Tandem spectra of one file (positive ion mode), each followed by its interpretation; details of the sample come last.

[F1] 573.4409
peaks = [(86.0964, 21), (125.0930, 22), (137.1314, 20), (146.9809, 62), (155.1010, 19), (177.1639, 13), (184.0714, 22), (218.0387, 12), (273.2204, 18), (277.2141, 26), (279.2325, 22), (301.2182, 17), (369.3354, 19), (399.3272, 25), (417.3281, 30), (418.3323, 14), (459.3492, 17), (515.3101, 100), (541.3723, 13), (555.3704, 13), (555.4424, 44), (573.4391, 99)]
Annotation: Small ions: 86.0964 C5H12N+.

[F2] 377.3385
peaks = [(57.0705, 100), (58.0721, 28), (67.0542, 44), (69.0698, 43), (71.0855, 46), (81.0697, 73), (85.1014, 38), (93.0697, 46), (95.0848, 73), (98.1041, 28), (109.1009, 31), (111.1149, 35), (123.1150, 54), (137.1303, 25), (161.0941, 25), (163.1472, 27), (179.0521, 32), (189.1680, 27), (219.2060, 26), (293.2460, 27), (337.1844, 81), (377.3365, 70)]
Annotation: Small ions: 109.1009 C8H13+, 93.0697 C7H9+, 85.1014 C6H13+, 81.0697 C6H9+, 71.0855 C5H11+, 69.0698 C5H9+, 67.0542 C5H7+, 57.0705 C4H9+.

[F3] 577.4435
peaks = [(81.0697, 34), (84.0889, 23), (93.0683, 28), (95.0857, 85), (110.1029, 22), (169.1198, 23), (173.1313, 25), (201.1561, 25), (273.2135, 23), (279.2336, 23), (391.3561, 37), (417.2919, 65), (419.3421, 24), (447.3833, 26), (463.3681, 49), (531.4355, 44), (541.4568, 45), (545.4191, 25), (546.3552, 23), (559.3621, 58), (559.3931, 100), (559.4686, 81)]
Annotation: Mass differences fit CH4O to 545.4191, CH2O2 to 531.4355. Small ions: 95.0857 C7H11+, 81.0697 C6H9+.

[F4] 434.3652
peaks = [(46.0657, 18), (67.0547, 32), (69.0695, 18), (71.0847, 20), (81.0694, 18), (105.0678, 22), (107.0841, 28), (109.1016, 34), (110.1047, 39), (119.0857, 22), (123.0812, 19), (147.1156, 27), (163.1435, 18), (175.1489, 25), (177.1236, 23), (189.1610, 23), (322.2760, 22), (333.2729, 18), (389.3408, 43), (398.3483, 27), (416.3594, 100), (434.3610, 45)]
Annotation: Tentative composition C27H48NO3+.

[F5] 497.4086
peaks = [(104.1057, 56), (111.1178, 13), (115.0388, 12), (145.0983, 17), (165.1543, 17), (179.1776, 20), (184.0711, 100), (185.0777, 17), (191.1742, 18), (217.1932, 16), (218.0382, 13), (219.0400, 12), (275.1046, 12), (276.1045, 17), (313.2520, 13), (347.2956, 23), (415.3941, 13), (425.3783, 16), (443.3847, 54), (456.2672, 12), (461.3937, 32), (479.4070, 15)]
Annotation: Small ions: 115.0388 C5H7O3+, 111.1178 C8H15+, 104.1057 C5H14NO+. Commonly read as 104.1057 (choline), though other structures fit.

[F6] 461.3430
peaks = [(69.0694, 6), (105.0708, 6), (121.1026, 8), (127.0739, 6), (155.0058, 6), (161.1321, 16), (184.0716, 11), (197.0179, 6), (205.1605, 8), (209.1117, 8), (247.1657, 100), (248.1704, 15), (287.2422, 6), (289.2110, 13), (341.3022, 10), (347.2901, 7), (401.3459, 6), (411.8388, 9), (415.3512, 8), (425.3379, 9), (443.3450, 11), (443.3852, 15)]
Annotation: Small ions: 161.1321 C12H17+, 105.0708 C8H9+, 69.0694 C5H9+.

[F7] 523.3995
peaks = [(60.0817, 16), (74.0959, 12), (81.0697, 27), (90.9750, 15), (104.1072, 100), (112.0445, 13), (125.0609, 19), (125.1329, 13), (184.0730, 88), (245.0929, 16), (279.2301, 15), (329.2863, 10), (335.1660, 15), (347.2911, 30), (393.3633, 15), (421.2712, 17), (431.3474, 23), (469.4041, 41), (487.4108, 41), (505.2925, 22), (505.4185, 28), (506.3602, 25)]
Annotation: Small ions: 125.1329 C9H17+, 104.1072 C5H14NO+, 81.0697 C6H9+, 74.0959 C4H12N+, 60.0817 C3H10N+. Commonly read as 104.1072 (choline), though other structures fit.

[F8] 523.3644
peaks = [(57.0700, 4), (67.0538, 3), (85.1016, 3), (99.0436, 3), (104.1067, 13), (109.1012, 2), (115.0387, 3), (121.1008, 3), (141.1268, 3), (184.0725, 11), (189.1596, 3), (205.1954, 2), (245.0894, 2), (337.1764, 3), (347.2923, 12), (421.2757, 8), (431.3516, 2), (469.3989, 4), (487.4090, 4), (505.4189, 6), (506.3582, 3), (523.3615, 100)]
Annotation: Small ions: 121.1008 C9H13+, 115.0387 C5H7O3+, 109.1012 C8H13+, 104.1067 C5H14NO+, 85.1016 C6H13+, 67.0538 C5H7+, 57.0700 C4H9+. Commonly read as 104.1067 (choline), though other structures fit.

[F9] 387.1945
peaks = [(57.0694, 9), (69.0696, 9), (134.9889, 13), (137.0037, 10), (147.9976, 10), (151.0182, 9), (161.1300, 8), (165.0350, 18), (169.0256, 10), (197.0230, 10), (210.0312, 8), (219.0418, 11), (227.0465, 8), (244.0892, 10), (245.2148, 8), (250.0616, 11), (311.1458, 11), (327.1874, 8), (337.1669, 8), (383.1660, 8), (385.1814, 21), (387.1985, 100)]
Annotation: Small ions: 69.0696 C5H9+, 57.0694 C4H9+.

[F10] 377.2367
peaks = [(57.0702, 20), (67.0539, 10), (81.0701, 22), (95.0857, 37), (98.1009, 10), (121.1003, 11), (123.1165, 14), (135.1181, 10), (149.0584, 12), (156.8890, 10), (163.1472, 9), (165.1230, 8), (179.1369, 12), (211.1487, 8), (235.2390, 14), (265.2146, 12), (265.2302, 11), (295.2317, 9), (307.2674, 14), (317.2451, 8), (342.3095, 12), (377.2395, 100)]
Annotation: Small ions: 123.1165 C9H15+, 95.0857 C7H11+, 81.0701 C6H9+, 67.0539 C5H7+, 57.0702 C4H9+.

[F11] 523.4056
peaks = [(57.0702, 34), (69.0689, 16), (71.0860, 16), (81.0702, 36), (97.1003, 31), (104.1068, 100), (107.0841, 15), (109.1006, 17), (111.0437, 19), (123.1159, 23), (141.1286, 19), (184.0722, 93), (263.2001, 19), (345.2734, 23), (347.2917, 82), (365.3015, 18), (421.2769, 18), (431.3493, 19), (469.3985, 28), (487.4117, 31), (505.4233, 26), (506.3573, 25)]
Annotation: Small ions: 109.1006 C8H13+, 104.1068 C5H14NO+, 97.1003 C7H13+, 81.0702 C6H9+, 71.0860 C5H11+, 69.0689 C5H9+, 57.0702 C4H9+. Commonly read as 104.1068 (choline), though other structures fit.

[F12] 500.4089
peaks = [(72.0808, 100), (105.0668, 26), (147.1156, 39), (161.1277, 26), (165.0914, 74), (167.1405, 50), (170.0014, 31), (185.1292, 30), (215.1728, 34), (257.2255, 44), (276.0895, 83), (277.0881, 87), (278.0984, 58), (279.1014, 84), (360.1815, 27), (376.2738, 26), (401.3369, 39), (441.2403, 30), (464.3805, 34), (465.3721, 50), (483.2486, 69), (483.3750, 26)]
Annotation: Mass differences fit H2O + NH3 to 465.3721. Small ions: 72.0808 C4H10N+.

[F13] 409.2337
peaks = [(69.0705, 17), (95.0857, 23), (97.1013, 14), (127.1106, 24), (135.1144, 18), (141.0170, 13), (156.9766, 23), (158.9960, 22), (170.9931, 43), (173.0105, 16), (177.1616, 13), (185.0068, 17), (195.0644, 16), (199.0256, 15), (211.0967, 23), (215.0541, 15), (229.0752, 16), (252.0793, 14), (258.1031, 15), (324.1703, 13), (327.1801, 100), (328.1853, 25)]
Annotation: Small ions: 97.1013 C7H13+, 95.0857 C7H11+, 69.0705 C5H9+.

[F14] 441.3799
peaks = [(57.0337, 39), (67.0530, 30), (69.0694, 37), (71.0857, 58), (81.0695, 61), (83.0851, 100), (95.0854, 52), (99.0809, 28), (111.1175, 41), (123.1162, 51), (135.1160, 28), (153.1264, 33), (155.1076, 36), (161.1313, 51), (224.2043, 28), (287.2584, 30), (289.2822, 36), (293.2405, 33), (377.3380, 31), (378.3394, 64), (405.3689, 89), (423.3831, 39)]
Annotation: Small ions: 155.1076 C9H15O2+, 123.1162 C9H15+, 111.1175 C8H15+, 99.0809 C6H11O+, 95.0854 C7H11+, 83.0851 C6H11+, 81.0695 C6H9+, 71.0857 C5H11+, 69.0694 C5H9+, 57.0337 C3H5O+.

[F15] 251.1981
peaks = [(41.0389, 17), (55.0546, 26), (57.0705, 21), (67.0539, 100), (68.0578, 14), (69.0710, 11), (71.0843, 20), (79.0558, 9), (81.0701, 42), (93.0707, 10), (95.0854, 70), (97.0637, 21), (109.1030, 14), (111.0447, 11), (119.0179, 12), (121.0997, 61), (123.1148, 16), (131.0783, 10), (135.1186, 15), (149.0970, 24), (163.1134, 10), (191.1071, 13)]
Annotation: Small ions: 71.0843 C5H11+, 69.0710 C5H9+, 57.0705 C4H9+, 55.0546 C4H7+, 41.0389 C3H5+.

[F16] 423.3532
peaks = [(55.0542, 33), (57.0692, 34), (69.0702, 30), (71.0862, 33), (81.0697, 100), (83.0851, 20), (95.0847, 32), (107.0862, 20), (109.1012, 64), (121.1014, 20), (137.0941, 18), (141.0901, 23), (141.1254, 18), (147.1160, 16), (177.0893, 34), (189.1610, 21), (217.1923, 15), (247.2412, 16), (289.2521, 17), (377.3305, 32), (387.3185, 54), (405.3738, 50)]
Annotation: Small ions: 121.1014 C9H13+, 109.1012 C8H13+, 107.0862 C8H11+, 83.0851 C6H11+, 81.0697 C6H9+, 71.0862 C5H11+, 69.0702 C5H9+, 57.0692 C4H9+, 55.0542 C4H7+.

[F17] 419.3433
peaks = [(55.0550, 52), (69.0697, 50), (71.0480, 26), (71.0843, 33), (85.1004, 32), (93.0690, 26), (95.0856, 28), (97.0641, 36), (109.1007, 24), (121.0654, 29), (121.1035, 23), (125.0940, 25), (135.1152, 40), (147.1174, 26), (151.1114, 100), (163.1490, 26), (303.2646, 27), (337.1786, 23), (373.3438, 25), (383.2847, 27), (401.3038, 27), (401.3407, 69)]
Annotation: Small ions: 163.1490 C12H19+, 147.1174 C11H15+, 121.0654 C8H9O+, 109.1007 C8H13+, 95.0856 C7H11+, 85.1004 C6H13+, 71.0843 C5H11+, 69.0697 C5H9+, 55.0550 C4H7+.

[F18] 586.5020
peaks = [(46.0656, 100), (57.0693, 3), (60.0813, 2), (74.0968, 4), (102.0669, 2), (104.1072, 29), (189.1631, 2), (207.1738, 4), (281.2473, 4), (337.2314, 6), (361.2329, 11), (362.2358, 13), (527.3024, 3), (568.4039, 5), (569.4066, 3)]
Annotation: Ranked ion formulas (unconfirmed): C34H68NO6+ 0.34. Small ions: 104.1072 C5H14NO+, 46.0656 C2H8N+. Commonly read as 104.1072 (choline), though other structures fit.

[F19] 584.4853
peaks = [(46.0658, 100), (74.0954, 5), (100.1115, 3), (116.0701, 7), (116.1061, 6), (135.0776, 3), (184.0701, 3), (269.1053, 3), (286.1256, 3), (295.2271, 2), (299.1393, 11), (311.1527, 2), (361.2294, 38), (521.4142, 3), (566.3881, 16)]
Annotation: Small ions: 116.0701 C5H10NO2+, 46.0658 C2H8N+.

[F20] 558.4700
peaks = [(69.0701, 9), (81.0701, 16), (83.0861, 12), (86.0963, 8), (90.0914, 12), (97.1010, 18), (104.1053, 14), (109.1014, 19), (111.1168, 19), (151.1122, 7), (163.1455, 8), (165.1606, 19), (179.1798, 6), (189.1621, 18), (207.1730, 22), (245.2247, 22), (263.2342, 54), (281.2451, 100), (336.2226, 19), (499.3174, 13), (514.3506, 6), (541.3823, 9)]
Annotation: Likely formula C32H60O6 ([M+NH4]+, ion C32H64NO6+).
Annotated peaks: 69.0701 C5H9+ | 81.0701 C6H9+ | 83.0861 C6H11+ | 97.1010 C7H13+ | 109.1014 C8H13+ | 111.1168 C8H15+ | 151.1122 C10H15O+ | 179.1798 C13H23+ | 189.1621 C14H21+ | 207.1730 C14H23O+ | 245.2247 C18H29+ | 281.2451 C18H33O2+

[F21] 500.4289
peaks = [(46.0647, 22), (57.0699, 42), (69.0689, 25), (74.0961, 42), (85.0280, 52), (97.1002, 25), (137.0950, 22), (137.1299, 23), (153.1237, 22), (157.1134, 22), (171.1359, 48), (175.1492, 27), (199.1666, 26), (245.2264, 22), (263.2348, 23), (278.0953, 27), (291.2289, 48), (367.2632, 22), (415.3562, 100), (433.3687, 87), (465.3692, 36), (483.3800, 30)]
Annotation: Ranked ion formulas (unconfirmed): C29H58NO5+ 0.22. Small ions: 97.1002 C7H13+, 85.0280 C4H5O2+, 74.0961 C4H12N+, 69.0689 C5H9+, 57.0699 C4H9+, 46.0647 C2H8N+.

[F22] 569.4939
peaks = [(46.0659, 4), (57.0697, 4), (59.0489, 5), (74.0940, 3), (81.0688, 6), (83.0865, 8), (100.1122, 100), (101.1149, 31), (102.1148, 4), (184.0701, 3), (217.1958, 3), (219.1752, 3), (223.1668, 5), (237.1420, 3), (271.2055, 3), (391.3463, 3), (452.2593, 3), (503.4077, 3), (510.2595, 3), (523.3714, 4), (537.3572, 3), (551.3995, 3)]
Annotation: Small ions: 100.1122 C6H14N+, 83.0865 C6H11+.

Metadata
Organism or sample type: Homo sapiens
Acquired on: 6545 Q-TOF LC/MS
Title: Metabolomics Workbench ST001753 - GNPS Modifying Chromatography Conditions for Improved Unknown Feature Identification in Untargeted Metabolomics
Keywords: GNPS
